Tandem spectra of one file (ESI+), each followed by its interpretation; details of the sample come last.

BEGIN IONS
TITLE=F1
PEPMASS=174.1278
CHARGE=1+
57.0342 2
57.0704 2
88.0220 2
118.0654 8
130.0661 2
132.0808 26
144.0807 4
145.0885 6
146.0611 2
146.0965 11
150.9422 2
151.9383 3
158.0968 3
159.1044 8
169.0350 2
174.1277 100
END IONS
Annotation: Likely 2,2,4-Trimethyl-1,2-dihydroquinoline, CC1=CC(C)(C)Nc2ccccc21 (C12H15N, [M+H]+). Likely class: Quinolines and derivatives. Confidence 0.85. Observed at 5.7 min.
Assigned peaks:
57.0704: C4H9+
118.0654: C8H8N+
130.0661: C9H8N+
132.0808: C9H10N+
144.0807: C10H10N+
145.0885: C10H11N+•
146.0965: C10H12N+
158.0968: C11H12N+
159.1044: C11H13N+•
174.1277: precursor
Candidates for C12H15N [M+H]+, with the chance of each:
2,2,4-Trimethyl-1,2-dihydroquinoline, CC1=CC(C)(C)Nc2ccccc21 0.85
something else 0.15

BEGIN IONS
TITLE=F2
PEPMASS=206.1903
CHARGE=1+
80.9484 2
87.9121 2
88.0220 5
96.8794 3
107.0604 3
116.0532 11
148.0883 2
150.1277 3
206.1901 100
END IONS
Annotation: Neutral losses: C4H8 to 150.1277. Low-mass fragments fit 150.1277 C10H16N+. Observed at 4.3 min.

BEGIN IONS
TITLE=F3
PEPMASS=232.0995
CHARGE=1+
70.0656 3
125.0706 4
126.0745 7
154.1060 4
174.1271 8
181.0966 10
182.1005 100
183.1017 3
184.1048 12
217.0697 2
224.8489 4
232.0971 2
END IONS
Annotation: Ranked ion formulas (unconfirmed): C10H18NO3S+ (score 0.21, explains 40%). Observed at 1.9 min.

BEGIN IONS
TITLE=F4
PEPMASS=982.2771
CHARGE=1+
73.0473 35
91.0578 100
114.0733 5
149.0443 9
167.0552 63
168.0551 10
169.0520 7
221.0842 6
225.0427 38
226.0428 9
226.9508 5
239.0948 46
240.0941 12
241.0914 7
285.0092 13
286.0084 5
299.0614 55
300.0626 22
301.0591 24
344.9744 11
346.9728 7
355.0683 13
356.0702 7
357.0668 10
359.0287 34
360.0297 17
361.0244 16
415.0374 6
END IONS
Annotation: Likely siloxane background ion. Confidence 0.95. Observed at 7.9 min.

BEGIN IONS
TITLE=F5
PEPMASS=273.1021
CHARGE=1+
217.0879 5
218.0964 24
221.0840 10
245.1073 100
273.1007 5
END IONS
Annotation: Likely formula C18H12N2O ([M+H]+, ion C18H13N2O+). Confidence 0.88. Observed at 4.3 min.
Assigned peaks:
218.0964: C16H12N+
221.0840: C15H11NO+•
245.1073: C17H13N2+
273.1007: precursor

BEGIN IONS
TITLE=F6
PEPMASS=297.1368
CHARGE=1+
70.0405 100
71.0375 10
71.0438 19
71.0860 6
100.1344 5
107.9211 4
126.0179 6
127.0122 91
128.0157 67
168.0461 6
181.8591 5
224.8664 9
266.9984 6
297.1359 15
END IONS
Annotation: Low-mass fragments fit 71.0860 C5H11+, 70.0405 C2H4N3+. Observed at 4.4 min.

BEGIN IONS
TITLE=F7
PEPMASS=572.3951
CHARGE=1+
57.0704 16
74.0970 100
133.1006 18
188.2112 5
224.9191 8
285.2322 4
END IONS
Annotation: Low-mass fragments fit 74.0970 C4H12N+, 57.0704 C4H9+. Observed at 6.2 min.

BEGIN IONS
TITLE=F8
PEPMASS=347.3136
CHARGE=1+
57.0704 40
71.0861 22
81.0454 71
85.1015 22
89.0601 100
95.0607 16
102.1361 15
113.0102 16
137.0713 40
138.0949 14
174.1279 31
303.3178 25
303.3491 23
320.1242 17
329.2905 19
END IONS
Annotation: Low-mass fragments fit 137.0713 C7H9N2O+, 95.0607 C5H7N2+, 89.0601 C4H9O2+, 85.1015 C6H13+, 71.0861 C5H11+, 57.0704 C4H9+. Observed at 6.3 min.

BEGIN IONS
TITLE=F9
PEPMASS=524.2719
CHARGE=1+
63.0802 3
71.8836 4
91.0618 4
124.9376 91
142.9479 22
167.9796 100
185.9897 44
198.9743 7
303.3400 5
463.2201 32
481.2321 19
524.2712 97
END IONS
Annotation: Ranked ion formulas (unconfirmed): C24H48NO5P2S+ (score 0.21, explains 76%). Observed at 5.6 min.

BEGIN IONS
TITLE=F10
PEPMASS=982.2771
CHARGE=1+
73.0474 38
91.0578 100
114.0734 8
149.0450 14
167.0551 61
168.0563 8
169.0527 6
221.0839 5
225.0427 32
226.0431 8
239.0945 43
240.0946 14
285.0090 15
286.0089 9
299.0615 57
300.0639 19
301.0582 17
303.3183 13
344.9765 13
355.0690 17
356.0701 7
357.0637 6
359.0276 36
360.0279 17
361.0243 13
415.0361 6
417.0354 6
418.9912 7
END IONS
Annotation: Likely siloxane background ion. Confidence 0.95. Observed at 7.4 min.

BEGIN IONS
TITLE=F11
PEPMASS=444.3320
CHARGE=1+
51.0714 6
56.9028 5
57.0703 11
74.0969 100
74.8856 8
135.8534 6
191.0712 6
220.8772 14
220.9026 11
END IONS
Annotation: Low-mass fragments fit 74.0969 C4H12N+, 57.0703 C4H9+. Ranked ion formulas (unconfirmed): C24H46NO6+ (score 0.42, explains 41%). Observed at 4.8 min.

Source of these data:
Source: Escherichia coli
Instrument: Q Exactive HF
Preparation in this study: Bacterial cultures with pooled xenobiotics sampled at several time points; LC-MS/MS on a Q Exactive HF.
Sample metadata: time: time point 2; method: Q Exactive HF
Title: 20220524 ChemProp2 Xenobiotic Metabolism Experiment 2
